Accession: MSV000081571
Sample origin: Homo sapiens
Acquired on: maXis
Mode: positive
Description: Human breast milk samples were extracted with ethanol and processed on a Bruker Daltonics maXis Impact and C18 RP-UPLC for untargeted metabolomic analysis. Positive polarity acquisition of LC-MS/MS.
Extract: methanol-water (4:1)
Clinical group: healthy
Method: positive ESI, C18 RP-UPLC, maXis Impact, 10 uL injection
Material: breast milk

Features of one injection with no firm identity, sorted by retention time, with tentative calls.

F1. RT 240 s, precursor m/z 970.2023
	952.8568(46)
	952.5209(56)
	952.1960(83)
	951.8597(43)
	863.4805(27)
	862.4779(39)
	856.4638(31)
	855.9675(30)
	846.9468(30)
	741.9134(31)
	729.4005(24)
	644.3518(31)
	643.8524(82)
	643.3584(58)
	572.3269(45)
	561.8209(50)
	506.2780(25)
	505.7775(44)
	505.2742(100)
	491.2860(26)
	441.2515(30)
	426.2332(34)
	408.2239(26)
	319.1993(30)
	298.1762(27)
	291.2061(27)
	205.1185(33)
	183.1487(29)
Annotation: Mass differences fit H2O to 952.1960.

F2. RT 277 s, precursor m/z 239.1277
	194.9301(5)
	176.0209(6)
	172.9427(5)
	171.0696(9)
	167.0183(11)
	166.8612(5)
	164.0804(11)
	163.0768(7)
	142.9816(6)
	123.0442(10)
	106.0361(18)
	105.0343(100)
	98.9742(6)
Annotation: Ion C13H19O4+, likely [M+H]+ of C13H18O4; structure open. A better scan would help confirm this. Confidence 0.75.
Fragment ions: 123.0442: C7H7O2+; 105.0343: C7H5O+
Chance of each structure for C13H18O4 [M+H]+: 1-(2-hydroxypropoxy)propan-2-yl benzoate, CC(O)COCC(C)OC(=O)c1ccccc1: 6%; 2-(2-hydroxypropoxy)propyl benzoate, CC(O)COC(C)COC(=O)c1ccccc1: 5%; 3-(3-hydroxypropoxy)propyl benzoate, O=C(OCCCOCCCO)c1ccccc1: 4%; other: 85%

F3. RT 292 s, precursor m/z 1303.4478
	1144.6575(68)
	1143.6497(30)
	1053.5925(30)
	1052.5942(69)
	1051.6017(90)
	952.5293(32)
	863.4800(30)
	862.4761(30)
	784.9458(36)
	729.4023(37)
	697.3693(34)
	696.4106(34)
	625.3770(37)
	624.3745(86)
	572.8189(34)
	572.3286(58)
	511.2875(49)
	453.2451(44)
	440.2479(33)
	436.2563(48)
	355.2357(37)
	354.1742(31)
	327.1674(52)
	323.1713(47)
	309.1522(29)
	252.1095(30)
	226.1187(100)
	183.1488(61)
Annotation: No confident match or formula.

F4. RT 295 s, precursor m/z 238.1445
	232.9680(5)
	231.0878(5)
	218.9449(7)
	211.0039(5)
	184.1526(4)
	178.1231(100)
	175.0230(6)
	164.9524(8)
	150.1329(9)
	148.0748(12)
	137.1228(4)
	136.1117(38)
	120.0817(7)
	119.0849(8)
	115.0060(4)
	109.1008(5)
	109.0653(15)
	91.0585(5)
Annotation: Ion C13H20NO3+, likely [M+H]+ of C13H19NO3; structure open. A better scan would help confirm this. Confidence 0.83.
Fragment ions: 178.1231: C11H16NO+ (C2H4O2 lost); 136.1117: C9H14N+; 120.0817: C8H10N+; 119.0849: C9H11+; 109.1008: C8H13+; 109.0653: C7H9O+

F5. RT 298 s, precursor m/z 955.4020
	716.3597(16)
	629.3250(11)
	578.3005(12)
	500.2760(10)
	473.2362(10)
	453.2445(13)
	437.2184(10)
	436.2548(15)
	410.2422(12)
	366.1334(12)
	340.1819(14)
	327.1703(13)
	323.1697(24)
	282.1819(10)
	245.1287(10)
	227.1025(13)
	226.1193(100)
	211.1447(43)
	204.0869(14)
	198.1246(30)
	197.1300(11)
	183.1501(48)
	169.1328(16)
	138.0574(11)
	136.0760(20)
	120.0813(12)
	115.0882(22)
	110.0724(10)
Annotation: Low-mass fragments fit 136.0760 C8H10NO+, 120.0813 C8H10N+. Often a marker: 136.0760 (tyrosine immonium); isomers are possible.

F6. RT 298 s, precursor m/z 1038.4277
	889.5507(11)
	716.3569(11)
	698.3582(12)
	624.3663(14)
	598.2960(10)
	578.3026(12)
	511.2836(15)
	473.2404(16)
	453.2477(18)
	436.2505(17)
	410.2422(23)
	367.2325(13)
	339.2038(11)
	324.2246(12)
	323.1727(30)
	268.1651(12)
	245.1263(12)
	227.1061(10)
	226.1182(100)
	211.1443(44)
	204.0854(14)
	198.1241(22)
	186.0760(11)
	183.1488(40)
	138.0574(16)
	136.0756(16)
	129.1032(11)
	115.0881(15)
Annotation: Low-mass fragments fit 129.1032 C6H13N2O+.

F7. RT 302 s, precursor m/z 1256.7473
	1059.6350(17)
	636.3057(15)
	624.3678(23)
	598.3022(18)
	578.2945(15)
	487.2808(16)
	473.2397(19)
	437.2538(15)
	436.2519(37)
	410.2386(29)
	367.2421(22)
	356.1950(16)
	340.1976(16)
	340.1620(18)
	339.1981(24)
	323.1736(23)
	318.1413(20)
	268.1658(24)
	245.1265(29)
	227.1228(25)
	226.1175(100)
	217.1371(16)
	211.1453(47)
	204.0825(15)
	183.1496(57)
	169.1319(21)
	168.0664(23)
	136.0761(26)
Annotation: Low-mass fragments fit 168.0664 C8H10NO3+, 136.0761 C8H10NO+. Often a marker: 136.0761 (tyrosine immonium); isomers are possible.

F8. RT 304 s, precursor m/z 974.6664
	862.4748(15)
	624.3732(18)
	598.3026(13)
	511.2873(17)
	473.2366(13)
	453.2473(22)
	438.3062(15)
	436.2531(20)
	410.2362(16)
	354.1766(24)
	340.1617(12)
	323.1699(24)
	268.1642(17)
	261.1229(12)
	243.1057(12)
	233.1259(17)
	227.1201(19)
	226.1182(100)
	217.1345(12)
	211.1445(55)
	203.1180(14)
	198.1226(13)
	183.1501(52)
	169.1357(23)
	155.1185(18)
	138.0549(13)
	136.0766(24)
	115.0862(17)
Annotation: Low-mass fragments fit 155.1185 C8H15N2O+, 136.0766 C8H10NO+, 115.0862 C5H11N2O+. Often a marker: 136.0766 (tyrosine immonium); isomers are possible.
